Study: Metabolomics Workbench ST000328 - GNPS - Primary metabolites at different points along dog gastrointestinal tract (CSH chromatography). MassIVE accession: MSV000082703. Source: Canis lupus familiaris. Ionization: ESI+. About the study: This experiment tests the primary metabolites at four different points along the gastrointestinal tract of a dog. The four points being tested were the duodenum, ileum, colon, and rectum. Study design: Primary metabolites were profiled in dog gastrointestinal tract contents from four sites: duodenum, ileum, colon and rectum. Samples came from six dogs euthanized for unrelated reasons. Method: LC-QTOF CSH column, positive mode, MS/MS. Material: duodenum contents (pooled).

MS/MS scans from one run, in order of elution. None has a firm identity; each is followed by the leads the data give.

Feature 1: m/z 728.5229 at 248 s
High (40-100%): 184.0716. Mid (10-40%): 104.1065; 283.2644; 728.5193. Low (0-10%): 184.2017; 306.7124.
Peaks explained: 283.2644 C18H35O2+, 104.1065 C5H14NO+. Tentative composition C40H75NO8P+.

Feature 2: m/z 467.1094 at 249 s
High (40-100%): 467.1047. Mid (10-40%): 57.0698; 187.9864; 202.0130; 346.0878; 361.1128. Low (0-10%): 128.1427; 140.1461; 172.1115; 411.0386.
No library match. No confident formula. Fragments with one fitting formula: 172.1115 C12H14N+, 128.1427 C8H18N+, 57.0698 C4H9+.

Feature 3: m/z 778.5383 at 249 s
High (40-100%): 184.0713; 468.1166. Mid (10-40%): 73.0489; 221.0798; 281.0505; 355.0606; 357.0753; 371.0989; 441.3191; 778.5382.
Tentative composition C44H77NO8P+.

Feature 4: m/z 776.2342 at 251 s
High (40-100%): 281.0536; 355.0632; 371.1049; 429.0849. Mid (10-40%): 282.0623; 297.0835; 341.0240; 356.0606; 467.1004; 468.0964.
Reads as siloxane background ion. A better scan would help confirm this.

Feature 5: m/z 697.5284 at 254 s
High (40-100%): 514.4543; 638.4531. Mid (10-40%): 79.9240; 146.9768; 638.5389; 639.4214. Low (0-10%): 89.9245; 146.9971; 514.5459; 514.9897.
C37H75N2NaO6P+; most likely C37H75N2O6P as [M+Na]+. No structure assigned.

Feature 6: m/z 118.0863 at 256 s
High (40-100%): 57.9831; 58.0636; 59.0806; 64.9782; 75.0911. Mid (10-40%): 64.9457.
Tentative composition C5H12NO2+. Much of the strong signal is not assigned to this ion.

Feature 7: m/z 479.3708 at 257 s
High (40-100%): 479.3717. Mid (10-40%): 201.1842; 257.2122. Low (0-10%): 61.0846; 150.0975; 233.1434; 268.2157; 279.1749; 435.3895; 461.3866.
Tentative composition C27H52NaO5+. Another ion of the same compound would help confirm this.

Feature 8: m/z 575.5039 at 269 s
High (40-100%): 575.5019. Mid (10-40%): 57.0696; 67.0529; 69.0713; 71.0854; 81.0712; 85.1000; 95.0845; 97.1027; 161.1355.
Assigned ions: 71.0854 C5H11+, 57.0696 C4H9+. Tentative composition C37H67O4+.

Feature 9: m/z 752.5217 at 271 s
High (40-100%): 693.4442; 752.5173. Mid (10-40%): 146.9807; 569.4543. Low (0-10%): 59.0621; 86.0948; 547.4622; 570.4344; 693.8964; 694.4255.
C40H76NNaO8P+; most likely C40H76NO8P as [M+Na]+. No structure assigned.

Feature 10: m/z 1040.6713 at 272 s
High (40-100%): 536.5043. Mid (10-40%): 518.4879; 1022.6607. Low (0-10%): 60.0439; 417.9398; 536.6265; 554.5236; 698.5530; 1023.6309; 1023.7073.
Fragment formulas: 1022.6607 C52H96NO18+, 698.5530 C40H76NO8+, 60.0439 C2H6NO+. Tentative composition C52H98NO19+. Much of the strong signal is not assigned to this ion.

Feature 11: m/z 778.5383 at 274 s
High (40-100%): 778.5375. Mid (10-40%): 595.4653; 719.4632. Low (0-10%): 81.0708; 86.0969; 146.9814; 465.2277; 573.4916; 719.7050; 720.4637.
Tentatively the lipid PC 34:3 (C42H78NO8P, [M+Na]+). A better scan would help confirm this.

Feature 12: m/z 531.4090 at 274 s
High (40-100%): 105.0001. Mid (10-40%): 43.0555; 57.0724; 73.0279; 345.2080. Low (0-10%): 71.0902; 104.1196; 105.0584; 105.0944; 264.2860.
Fragment formulas: 345.2080 C18H33O4S+, 105.0001 C3H5O2S+, 73.0279 C3H5O2+. C30H59O5S+; most likely C30H58O5S as [M+H]+. No structure assigned.
Candidates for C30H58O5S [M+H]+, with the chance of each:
Didodecyl 3,3'-sulphinylbispropionate, CCCCCCCCCCCCOC(=O)CC[S+]([O-])CCC(=O)OCCCCCCCCCCCC: 30%
not listed: 70%

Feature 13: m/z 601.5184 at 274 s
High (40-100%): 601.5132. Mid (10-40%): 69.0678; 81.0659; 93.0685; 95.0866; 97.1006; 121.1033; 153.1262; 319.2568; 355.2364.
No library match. No confident formula. Fragments with one fitting formula: 97.1006 C7H13+.

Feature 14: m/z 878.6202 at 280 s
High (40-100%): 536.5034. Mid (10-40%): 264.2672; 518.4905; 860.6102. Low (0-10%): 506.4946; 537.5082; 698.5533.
Main product ions: 536.5034 C34H66NO3+, 518.4905 C34H64NO2+. Tentatively the lipid Hex2Cer 34:1;O3 (C46H87NO14, [M+H]+).

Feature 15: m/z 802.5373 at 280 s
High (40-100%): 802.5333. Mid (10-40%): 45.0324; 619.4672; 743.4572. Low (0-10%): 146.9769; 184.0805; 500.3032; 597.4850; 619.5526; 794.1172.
Tentative composition C44H78NNaO8P+.

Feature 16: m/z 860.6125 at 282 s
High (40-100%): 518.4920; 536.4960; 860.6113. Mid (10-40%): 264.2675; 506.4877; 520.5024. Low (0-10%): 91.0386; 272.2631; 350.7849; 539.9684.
Peaks explained: 518.4920 C34H64NO2+, 264.2675 C18H34N+, 91.0386 C3H7O3+. C46H86NO13+; most likely C46H85NO13 as [M+H]+. No structure assigned. Likely class: Sphingolipids.

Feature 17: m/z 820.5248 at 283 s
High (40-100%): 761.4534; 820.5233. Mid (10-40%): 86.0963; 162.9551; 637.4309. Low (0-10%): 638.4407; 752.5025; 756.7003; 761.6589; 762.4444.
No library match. No confident formula. Precursor loses C3H9N to 761.4534. Fragments with one fitting formula: 86.0963 C5H12N+.

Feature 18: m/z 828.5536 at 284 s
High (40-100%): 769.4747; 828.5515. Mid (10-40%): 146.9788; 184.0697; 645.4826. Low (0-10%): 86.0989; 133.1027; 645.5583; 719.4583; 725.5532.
Assigned ions: 769.4747 C43H71NaO8P+, 719.4583 C39H69NaO8P+. Tentatively the lipid PC 38:6 (C46H80NO8P, [M+Na]+).

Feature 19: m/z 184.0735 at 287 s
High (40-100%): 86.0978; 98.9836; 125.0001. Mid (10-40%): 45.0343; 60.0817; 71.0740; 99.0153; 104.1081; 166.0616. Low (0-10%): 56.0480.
Tentative composition C5H15NO4P+. A better scan would help confirm this.

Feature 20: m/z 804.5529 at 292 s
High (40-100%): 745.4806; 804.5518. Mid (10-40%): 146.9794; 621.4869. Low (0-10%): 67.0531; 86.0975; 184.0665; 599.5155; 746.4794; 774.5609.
C44H80NNaO8P+; most likely C44H80NO8P as [M+Na]+. No structure assigned.

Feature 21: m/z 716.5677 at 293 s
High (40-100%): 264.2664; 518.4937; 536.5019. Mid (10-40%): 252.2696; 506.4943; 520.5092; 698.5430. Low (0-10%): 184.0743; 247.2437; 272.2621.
Tentatively the lipid HexCer 34:1;O3 (C40H77NO9, [M+H]+).

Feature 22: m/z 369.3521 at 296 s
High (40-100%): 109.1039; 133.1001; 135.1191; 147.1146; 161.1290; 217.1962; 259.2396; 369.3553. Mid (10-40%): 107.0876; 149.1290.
The ion is C27H45+. Much of the strong signal is not assigned to this ion.

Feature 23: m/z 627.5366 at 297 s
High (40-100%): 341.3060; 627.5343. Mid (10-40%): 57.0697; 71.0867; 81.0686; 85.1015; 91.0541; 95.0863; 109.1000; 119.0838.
Tentative composition C41H71O4+. This spectrum alone may not be enough to confirm it.

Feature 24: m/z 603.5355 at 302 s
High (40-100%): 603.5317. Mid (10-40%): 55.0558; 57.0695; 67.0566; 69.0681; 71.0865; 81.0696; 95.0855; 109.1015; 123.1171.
Fragments: 123.1171 C9H15+, 95.0855 C7H11+, 81.0696 C6H9+, 57.0695 C4H9+. C39H71O4+; most likely C39H72O5 as [M+H-H2O]+. No structure assigned.

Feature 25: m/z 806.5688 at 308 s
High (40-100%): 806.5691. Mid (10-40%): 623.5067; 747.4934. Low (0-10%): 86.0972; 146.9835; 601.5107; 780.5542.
Likely the lipid PC 36:3 (C44H82NO8P, [M+Na]+).

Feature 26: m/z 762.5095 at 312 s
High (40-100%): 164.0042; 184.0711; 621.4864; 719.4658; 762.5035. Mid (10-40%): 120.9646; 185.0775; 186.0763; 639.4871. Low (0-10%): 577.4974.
Main product ions: 719.4658 C39H69NaO8P+, 186.0763 C8H12NO4+, 185.0775 C7H14NaO4+. Tentative composition C41H74NNaO8P+.

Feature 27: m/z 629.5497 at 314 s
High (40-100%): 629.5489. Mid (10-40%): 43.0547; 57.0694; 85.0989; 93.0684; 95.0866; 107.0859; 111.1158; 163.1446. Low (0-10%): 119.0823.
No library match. No confident formula. Fragments with one fitting formula: 107.0859 C8H11+, 95.0866 C7H11+, 57.0694 C4H9+, 43.0547 C3H7+.

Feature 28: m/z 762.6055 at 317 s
High (40-100%): 582.5443; 600.5560. Mid (10-40%): 282.2795; 583.5480; 600.6498. Low (0-10%): 107.0868; 264.2740; 300.2836; 546.5259; 564.5371.
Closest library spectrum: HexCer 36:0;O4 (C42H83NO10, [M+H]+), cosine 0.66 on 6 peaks; too weak to name it. No confident formula.

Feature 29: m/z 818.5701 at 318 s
High (40-100%): 759.4938; 818.5639. Mid (10-40%): 635.4992. Low (0-10%): 86.0962; 146.9810; 184.0768; 636.4982; 760.4948; 806.5624; 806.6171.
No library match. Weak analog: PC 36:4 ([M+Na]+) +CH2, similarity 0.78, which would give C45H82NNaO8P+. No confident formula. Precursor loses C3H9N to 759.4938. Fragments with one fitting formula: 86.0962 C5H12N+.

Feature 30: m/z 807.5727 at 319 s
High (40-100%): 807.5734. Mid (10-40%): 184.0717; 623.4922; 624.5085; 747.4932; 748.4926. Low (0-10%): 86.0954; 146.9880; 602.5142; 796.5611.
Tentatively the lipid PC 38:6 (C46H80NO8P, [M+H]+). The selected precursor is its M+1 isotope peak.

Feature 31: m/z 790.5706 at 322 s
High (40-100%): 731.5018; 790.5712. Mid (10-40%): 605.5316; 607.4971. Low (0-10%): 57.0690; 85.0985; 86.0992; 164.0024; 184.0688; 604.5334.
Main product ions: 731.5018 C41H73NaO7P+, 57.0690 C4H9+. Tentatively the lipid PC O-36:4 (C44H82NO7P, [M+Na]+).

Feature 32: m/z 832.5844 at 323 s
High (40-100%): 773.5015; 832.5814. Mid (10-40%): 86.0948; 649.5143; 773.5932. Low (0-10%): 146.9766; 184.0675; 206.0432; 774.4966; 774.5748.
Tentative composition C46H84NNaO8P+.

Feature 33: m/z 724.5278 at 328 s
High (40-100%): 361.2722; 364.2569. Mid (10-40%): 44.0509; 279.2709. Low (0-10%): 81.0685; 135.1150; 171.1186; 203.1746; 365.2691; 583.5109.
The ion is C41H75NO7P+. Likely class: Glycerophospholipids. A better scan would help confirm this.

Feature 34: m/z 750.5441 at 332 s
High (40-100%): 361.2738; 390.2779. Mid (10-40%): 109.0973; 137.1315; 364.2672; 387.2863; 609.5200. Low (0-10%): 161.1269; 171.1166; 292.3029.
Main product ions: 361.2738 C23H37O3+, 171.1166 C13H15+. C43H77NO7P+; most likely C43H76NO7P as [M+H]+. No structure assigned.
